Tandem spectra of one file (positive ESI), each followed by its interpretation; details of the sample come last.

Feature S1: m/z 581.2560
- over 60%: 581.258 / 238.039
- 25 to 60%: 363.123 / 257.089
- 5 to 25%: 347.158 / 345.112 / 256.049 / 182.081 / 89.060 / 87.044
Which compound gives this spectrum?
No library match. No formula scored well. Low-mass fragments fit 89.060 C4H9O2+, 87.044 C4H7O2+. Commonly read as 89.060 (polyethylene glycol unit), though other structures fit. RT = 2.8 min

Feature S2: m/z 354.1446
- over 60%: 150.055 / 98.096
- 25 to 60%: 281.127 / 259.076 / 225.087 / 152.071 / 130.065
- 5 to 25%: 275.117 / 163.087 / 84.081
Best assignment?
Ion formula probably C19H20N3O4+. (p = 0.58). RT = 2.6 min.
Peaks:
m/z 84.081 C5H10N+
m/z 98.096 C6H12N+
m/z 130.065 C9H8N+
m/z 150.055 C8H8NO2+
m/z 152.071 C8H10NO2+
m/z 163.087 C9H11N2O+
m/z 225.087 C10H13N2O4+
m/z 259.076 C18H11O2+
m/z 275.117 C18H15N2O+
m/z 281.127 C17H17N2O2+
Ranked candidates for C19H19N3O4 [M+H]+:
Cc1ncc(CO)c(C2NC(C(=O)O)Cc3c2[nH]c2ccccc32)c1O 0.44
something else 0.56

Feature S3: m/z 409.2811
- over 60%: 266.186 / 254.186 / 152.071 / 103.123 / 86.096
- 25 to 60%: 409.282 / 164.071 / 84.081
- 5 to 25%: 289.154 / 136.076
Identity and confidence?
Ion formula probably C21H37N4O4+. (p = 0.55). RT = 2.5 min.
Peaks:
m/z 84.081 C5H10N+
m/z 86.096 C5H12N+
m/z 103.123 C5H15N2+
m/z 136.076 C8H10NO+
m/z 152.071 C8H10NO2+
m/z 164.071 C9H10NO2+
m/z 254.186 C13H24N3O2+
m/z 266.186 C14H24N3O2+
m/z 409.282 C21H37N4O4+ (precursor)

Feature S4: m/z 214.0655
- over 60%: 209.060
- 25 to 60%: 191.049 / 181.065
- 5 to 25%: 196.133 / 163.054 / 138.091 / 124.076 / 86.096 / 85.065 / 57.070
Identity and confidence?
Probably not a sample metabolite as such: calcium adduct ion, CaC10H12N3+. (p = 0.71). RT = 2.4 min

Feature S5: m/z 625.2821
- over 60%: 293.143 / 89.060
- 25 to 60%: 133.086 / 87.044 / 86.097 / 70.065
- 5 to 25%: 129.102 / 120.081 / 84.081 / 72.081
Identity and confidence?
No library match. No formula scored well. Low-mass fragments fit 133.086 C6H13O3+, 120.081 C8H10N+, 89.060 C4H9O2+, 87.044 C4H7O2+, 86.097 C5H12N+, 84.081 C5H10N+, 72.081 C4H10N+, 70.065 C4H8N+. Commonly read as 133.086 (polyethylene glycol unit), 120.081 (phenylalanine immonium), 89.060 (polyethylene glycol unit), though other structures fit. RT = 2.9 min

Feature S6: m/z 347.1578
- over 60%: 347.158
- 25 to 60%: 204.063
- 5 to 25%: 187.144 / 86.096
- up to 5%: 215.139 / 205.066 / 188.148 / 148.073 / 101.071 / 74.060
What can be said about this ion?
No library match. Tentative formulas, best first: C16H24N2NaO5+ 0.19. Low-mass fragments fit 101.071 C4H9N2O+, 86.096 C5H12N+, 74.060 C3H8NO+. Commonly read as 86.096 (leucine or isoleucine immonium), though other structures fit. RT = 2.8 min

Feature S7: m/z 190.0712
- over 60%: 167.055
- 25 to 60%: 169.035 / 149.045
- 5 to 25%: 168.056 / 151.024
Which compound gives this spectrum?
Likely siloxane background ion. (p = 0.95). RT = 2.8 min

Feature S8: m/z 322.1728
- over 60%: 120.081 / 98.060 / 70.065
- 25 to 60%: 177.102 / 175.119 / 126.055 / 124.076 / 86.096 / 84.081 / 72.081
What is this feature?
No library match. No formula scored well. Low-mass fragments fit 120.081 C8H10N+, 86.096 C5H12N+, 84.081 C5H10N+, 72.081 C4H10N+, 70.065 C4H8N+. Commonly read as 120.081 (phenylalanine immonium), 86.096 (leucine or isoleucine immonium), 84.081 (lysine or pipecolate immonium), though other structures fit. RT = 2.4 min

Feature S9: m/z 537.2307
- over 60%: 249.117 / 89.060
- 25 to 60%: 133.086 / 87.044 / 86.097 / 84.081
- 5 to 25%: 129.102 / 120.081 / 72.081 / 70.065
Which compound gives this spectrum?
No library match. No formula scored well. Low-mass fragments fit 120.081 C8H10N+, 89.060 C4H9O2+, 87.044 C4H7O2+, 86.097 C5H12N+, 84.081 C5H10N+, 72.081 C4H10N+, 70.065 C4H8N+. Commonly read as 89.060 (polyethylene glycol unit), 86.097 (leucine or isoleucine immonium), 84.081 (lysine or pipecolate immonium), though other structures fit. RT = 2.7 min

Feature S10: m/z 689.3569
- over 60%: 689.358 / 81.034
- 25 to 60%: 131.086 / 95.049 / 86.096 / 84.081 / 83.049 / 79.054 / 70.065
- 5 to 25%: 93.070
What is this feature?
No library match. No formula scored well. Low-mass fragments fit 131.086 C10H11+, 93.070 C7H9+, 86.096 C5H12N+, 84.081 C5H10N+, 81.034 C5H5O+, 79.054 C6H7+, 70.065 C4H8N+. Commonly read as 86.096 (leucine or isoleucine immonium), 84.081 (lysine or pipecolate immonium), 70.065 (proline immonium), though other structures fit. RT = 2.7 min

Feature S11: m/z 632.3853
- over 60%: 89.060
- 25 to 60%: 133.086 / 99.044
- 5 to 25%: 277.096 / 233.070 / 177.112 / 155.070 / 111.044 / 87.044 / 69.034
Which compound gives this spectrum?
Ion formula probably C28H58NO14+. The call may need more than this one scan. (p = 0.56). RT = 2.9 min.
Peaks:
m/z 69.034 C4H5O+
m/z 87.044 C4H7O2+
m/z 89.060 C4H9O2+
m/z 99.044 C5H7O2+
m/z 111.044 C6H7O2+
m/z 133.086 C6H13O3+
m/z 155.070 C8H11O3+
m/z 177.112 C8H17O4+
m/z 233.070 C12H11NO4+•
Ranked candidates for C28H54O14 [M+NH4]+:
CCCCCC(=O)OCCOCCOCCOCCOCCOCCOCCOCCOCCOCCOCC(=O)O 0.30
something else 0.70

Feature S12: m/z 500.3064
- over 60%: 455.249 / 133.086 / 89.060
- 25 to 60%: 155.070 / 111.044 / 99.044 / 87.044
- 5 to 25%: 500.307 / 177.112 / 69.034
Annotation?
Ion formula probably C22H46NO11+. (p = 0.64). RT = 2.5 min.
Peaks:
m/z 69.034 C4H5O+
m/z 87.044 C4H7O2+
m/z 89.060 C4H9O2+
m/z 99.044 C5H7O2+
m/z 111.044 C6H7O2+
m/z 133.086 C6H13O3+
m/z 155.070 C8H11O3+
m/z 177.112 C8H17O4+
m/z 455.249 C20H39O11+
m/z 500.307 C22H46NO11+ (precursor)
Ranked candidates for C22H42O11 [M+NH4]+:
CCOCCOCCOCCOC1COC2C(OCCOCCOCCOCCO)COC12 (in silico) 0.12
something else 0.88

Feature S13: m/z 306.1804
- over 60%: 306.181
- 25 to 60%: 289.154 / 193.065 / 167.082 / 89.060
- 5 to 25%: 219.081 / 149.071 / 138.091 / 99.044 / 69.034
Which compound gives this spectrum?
Ion formula probably C16H24N3O3+. This scan alone may not settle the call. (p = 0.82). RT = 2.9 min.
Peaks:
m/z 69.034 C4H5O+
m/z 99.044 C5H7O2+
m/z 138.091 C8H12NO+
m/z 149.071 C8H9N2O+
m/z 167.082 C8H11N2O2+
m/z 289.154 C16H21N2O3+
m/z 306.181 C16H24N3O3+ (precursor)

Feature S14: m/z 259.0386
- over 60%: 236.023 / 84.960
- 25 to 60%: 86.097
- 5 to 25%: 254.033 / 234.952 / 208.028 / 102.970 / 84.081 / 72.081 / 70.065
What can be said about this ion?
Probably not a sample metabolite as such: calcium adduct ion, CaC11H11N2O3+. (p = 0.64). RT = 2.3 min

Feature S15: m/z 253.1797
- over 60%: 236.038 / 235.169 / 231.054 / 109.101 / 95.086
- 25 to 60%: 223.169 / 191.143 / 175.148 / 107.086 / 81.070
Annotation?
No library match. No formula scored well. Neutral losses: H2O to 235.169, CH2O to 223.169. Low-mass fragments fit 109.101 C8H13+, 107.086 C8H11+, 95.086 C7H11+, 81.070 C6H9+. RT = 2.5 min

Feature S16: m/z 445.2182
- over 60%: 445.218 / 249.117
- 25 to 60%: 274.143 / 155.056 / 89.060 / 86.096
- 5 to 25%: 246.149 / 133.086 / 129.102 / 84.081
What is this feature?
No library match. No formula scored well. Low-mass fragments fit 89.060 C4H9O2+, 86.096 C5H12N+, 84.081 C5H10N+. Commonly read as 89.060 (polyethylene glycol unit), 86.096 (leucine or isoleucine immonium), 84.081 (lysine or pipecolate immonium), though other structures fit. RT = 2.7 min

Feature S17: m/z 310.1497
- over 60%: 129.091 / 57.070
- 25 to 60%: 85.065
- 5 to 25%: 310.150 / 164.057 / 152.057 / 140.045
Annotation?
Likely formula C13H19N5O4 ([M+H]+, ion C13H20N5O4+). (p = 0.71). RT = 3.0 min.
Peaks:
m/z 57.070 C4H9+
m/z 85.065 C5H9O+
m/z 129.091 C7H13O2+
m/z 140.045 C5H6N3O2+
m/z 152.057 C5H6N5O+
m/z 164.057 C6H6N5O+
m/z 310.150 C13H20N5O4+ (precursor)
Ranked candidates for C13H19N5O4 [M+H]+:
2-[(2-amino-6-oxo-1H-purin-9-yl)methoxy]ethyl pentanoate, CCCCC(=O)OCCOCn1cnc2c(=O)[nH]c(N)nc21 0.29
CC(C)(C)C(=O)OCCOCn1cnc2c(=O)[nH]c(N)nc21 0.10
CC(C)CC(=O)OCCOCn1cnc2c(=O)[nH]c(N)nc21 0.06
something else 0.55

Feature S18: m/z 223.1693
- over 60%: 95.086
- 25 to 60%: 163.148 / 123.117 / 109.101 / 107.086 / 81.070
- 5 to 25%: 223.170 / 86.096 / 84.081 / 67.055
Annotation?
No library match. No formula scored well. Neutral losses: C2H4O2 to 163.148. Low-mass fragments fit 163.148 C12H19+, 123.117 C9H15+, 109.101 C8H13+, 107.086 C8H11+, 95.086 C7H11+, 86.096 C5H12N+, 81.070 C6H9+, 67.055 C5H7+. Commonly read as 86.096 (leucine or isoleucine immonium), though other structures fit. RT = 2.6 min

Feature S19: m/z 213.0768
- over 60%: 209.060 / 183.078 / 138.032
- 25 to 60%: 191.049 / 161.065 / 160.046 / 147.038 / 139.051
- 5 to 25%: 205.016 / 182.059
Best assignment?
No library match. No formula scored well. RT = 2.4 min

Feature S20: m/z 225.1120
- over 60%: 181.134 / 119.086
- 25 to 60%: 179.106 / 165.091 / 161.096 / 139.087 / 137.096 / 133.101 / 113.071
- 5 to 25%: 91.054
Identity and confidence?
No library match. No formula scored well. Neutral losses: CH2O2 to 179.106, C2H4O2 to 165.091, CH2O2 + H2O to 161.096. Low-mass fragments fit 133.101 C10H13+, 119.086 C9H11+, 91.054 C7H7+. Commonly read as 91.054 (benzyl or tropylium), though other structures fit. RT = 2.7 min

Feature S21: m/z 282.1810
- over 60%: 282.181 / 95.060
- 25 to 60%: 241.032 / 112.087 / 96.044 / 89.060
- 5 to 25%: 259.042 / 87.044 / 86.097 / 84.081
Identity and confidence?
Likely formula C14H23N3O3 ([M+H]+, ion C14H24N3O3+). (p = 0.82). RT = 2.4 min.
Peaks:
m/z 84.081 C5H10N+
m/z 86.097 C5H12N+
m/z 87.044 C4H7O2+
m/z 95.060 C5H7N2+
m/z 96.044 C5H6NO+
m/z 112.087 C5H10N3+
m/z 282.181 C14H24N3O3+ (precursor)

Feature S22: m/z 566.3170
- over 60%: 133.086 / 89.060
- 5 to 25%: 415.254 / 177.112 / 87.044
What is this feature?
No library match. Tentative formulas, best first: C26H48NO12+ 0.79. The first would be C26H44O12 as [M+NH4]+. Assuming C26H48NO12+: main product ions: 415.254 C18H39O10+, 177.112 C8H17O4+, 133.086 C6H13O3+, 89.060 C4H9O2+, 87.044 C4H7O2+. RT = 2.6 min

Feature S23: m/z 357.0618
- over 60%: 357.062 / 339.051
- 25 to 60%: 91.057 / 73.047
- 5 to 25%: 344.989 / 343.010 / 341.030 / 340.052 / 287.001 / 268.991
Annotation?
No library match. No formula scored well. Neutral losses: H2O to 339.051. RT = 2.8 min

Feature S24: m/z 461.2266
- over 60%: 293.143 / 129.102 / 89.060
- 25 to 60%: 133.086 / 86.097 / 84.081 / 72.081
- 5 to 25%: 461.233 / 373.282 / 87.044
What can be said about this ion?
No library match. Tentative formulas, best first: C24H33N2O7+ 0.31. Low-mass fragments fit 89.060 C4H9O2+, 87.044 C4H7O2+, 86.097 C5H12N+, 84.081 C5H10N+, 72.081 C4H10N+. Commonly read as 89.060 (polyethylene glycol unit), 86.097 (leucine or isoleucine immonium), 84.081 (lysine or pipecolate immonium), though other structures fit. RT = 3.0 min

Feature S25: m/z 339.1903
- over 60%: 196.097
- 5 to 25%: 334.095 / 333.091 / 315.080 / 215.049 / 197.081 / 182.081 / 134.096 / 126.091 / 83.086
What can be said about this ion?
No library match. No formula scored well. Low-mass fragments fit 134.096 C9H12N+, 83.086 C6H11+. RT = 2.8 min

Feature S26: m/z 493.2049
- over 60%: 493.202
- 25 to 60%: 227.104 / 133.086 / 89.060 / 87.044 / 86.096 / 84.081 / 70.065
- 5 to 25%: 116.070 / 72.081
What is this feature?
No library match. No formula scored well. Low-mass fragments fit 116.070 C5H10NO2+, 89.060 C4H9O2+, 87.044 C4H7O2+, 86.096 C5H12N+, 84.081 C5H10N+, 72.081 C4H10N+, 70.065 C4H8N+. Commonly read as 89.060 (polyethylene glycol unit), 84.081 (lysine or pipecolate immonium), 70.065 (proline immonium), though other structures fit. RT = 2.6 min

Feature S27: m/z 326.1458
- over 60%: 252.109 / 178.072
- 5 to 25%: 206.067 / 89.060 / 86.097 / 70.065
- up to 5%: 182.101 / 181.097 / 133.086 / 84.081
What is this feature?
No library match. No formula scored well. Low-mass fragments fit 89.060 C4H9O2+, 86.097 C5H12N+, 70.065 C4H8N+. RT = 2.6 min

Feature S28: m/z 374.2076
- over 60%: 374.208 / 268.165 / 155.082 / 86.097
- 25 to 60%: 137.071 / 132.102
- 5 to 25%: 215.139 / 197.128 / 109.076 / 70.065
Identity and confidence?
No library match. Tentative formulas, best first: C20H28N3O4+ 0.80. The first would be C20H27N3O4 as [M+H]+. Assuming C20H28N3O4+: fragment formulas: 268.165 C13H22N3O3+, 215.139 C10H19N2O3+, 197.128 C10H17N2O2+, 155.082 C7H11N2O2+, 137.071 C7H9N2O+, 132.102 C6H14NO2+, 109.076 C6H9N2+, 86.097 C5H12N+, 70.065 C4H8N+. RT = 2.7 min

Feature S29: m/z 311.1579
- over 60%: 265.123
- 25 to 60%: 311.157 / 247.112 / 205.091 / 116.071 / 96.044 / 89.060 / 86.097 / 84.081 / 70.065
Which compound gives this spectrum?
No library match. No formula scored well. Low-mass fragments fit 116.071 C5H10NO2+, 89.060 C4H9O2+, 86.097 C5H12N+, 84.081 C5H10N+, 70.065 C4H8N+. Commonly read as 89.060 (polyethylene glycol unit), 86.097 (leucine or isoleucine immonium), 84.081 (lysine or pipecolate immonium), though other structures fit. RT = 2.4 min

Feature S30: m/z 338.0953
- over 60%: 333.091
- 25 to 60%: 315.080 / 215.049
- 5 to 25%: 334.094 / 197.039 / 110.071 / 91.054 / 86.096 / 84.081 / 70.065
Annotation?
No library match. No formula scored well. Low-mass fragments fit 91.054 C7H7+, 86.096 C5H12N+, 84.081 C5H10N+, 70.065 C4H8N+. RT = 2.8 min

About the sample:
Source: Homo sapiens
Instrument: Q Exactive
Study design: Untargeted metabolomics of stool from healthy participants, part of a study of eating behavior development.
Method: C18 RP-UHPLC, Q Exactive, positive mode
Material: stool
Extract: ethanol-water (9:1)
Clinical group: healthy
Title: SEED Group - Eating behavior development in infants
